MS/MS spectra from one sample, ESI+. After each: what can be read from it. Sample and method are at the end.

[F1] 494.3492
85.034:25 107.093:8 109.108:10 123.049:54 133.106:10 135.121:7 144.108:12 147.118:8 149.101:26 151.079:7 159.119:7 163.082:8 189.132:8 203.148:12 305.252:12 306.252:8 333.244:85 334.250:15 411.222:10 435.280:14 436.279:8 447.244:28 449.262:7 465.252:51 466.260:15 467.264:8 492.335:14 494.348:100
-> Best ion formula, uncertain: C28H48NO6+. Retention time: 5.6 min.

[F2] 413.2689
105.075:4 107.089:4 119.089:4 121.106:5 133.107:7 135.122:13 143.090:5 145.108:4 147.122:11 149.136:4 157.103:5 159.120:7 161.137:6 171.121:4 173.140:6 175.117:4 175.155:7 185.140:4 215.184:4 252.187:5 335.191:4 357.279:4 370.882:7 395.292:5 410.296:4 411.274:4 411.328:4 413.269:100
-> Best ion formula, uncertain: C24H38NaO4+. Retention time: 5.9 min.

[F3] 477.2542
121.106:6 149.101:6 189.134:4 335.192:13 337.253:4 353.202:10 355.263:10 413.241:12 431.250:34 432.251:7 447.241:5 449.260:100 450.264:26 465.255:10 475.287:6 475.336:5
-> Neutral losses: CO to 449.260, CH2O2 to 431.250. Candidate ion formulas, none certain: C24H37N4O4S+ (score 0.10, explains 64%). Retention time: 5.6 min.

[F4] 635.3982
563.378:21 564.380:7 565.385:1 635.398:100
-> Best ion formula, uncertain: C30H60NaO12+. This ion alone may not settle the call. Retention time: 5.8 min.
Fragment ions: 563.378 C27H56NaO10+ (C3H4O2 lost); 635.398 precursor

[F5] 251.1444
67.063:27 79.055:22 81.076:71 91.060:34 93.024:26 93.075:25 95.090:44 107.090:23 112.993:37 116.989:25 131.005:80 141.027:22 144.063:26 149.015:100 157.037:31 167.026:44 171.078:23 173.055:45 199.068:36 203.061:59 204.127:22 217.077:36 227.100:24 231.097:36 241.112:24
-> Fragments with one fitting formula: 79.055 C6H7+. Retention time: 5.7 min.

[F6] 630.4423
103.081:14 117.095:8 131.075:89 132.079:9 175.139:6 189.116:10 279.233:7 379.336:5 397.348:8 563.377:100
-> Best ion formula, uncertain: C30H64NO12+. A better scan would help confirm this. Retention time: 5.8 min.

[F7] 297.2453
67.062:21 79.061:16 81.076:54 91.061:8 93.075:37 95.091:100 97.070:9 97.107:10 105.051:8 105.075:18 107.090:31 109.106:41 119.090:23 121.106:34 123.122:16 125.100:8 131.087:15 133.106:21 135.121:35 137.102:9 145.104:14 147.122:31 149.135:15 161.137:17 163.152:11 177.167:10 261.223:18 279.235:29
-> Composition C18H33O3+; not identified further. Some main peaks are unassigned, so the spectrum may be mixed. Retention time: 5.7 min.

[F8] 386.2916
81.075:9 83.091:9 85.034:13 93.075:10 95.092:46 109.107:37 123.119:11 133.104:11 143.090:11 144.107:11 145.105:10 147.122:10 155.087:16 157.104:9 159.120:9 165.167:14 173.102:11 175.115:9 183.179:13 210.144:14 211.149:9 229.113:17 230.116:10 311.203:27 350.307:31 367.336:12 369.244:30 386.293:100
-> Best ion formula, uncertain: C21H40NO5+. A better scan would help confirm this. Some main peaks are unassigned, so the spectrum may be mixed. Retention time: 5.5 min.

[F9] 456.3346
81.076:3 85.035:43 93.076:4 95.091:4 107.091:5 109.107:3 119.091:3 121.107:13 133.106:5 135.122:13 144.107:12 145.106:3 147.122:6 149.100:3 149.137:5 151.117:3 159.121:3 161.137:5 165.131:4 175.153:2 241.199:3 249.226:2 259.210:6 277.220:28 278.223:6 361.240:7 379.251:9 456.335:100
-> Best ion formula, uncertain: C25H46NO6+. Some main peaks are unassigned, so the spectrum may be mixed. Retention time: 5.6 min.

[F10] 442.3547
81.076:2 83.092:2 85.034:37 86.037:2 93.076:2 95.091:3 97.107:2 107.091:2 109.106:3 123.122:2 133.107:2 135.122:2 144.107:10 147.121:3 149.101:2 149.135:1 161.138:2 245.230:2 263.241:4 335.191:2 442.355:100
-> Best ion formula, uncertain: C25H48NO5+. Retention time: 5.7 min.

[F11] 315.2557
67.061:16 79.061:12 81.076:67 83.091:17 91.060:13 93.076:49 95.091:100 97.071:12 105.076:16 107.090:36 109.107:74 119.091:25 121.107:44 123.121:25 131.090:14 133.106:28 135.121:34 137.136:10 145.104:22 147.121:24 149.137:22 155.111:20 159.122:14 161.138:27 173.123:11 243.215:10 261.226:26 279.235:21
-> C18H35O4+; most likely C18H34O4 as [M+H]+. No structure assigned. Some main peaks are unassigned, so the spectrum may be mixed. Retention time: 5.8 min.

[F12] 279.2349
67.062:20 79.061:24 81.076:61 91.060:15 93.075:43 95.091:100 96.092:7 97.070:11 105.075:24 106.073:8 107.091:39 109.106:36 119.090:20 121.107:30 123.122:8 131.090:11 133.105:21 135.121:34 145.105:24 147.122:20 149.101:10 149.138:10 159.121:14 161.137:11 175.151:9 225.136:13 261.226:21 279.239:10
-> Composition C18H31O2+; not identified further. Some main peaks are unassigned, so the spectrum may be mixed. Retention time: 5.8 min.

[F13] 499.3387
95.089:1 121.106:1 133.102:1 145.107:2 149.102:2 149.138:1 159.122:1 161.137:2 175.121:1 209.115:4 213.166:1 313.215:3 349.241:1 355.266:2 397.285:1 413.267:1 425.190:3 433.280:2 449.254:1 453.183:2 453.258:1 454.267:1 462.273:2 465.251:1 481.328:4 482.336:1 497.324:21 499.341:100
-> Neutral losses: H2O to 481.328. Fragments with one fitting formula: 133.102 C10H13+. Candidate ion formulas, none certain: C26H47N2O7+ (score 0.35, explains 53%). Retention time: 5.6 min.

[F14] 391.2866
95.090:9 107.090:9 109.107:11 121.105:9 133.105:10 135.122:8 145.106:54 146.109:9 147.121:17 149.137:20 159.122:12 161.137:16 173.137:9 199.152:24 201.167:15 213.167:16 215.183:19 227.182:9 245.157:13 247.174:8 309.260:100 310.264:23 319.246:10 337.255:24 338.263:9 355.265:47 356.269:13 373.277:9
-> Composition C24H39O4+; not identified further. A better scan would help confirm this. Some main peaks are unassigned, so the spectrum may be mixed. Retention time: 5.8 min.

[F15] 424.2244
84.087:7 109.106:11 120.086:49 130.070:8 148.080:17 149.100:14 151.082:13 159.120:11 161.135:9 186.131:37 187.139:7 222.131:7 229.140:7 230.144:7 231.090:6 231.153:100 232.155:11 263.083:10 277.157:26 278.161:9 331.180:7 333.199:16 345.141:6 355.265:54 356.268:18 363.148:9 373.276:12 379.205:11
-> Composition C24H30N3O4+; not identified further. A better scan would help confirm this. Some main peaks are unassigned, so the spectrum may be mixed. Retention time: 5.6 min.

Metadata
Source: Mus musculus
Acquired on: impact
Preparation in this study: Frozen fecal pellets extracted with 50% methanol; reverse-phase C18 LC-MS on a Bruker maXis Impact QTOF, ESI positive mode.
Material: feces
Infection phase: post
Time: day 10 post-infection
Method: LC-MS C18 positive ESI, maXis Impact
Treatment: uninfected control
Latitude and longitude as deposited: 32.84 N, 117.26 W
Extract: 50% methanol
Health: healthy
MassIVE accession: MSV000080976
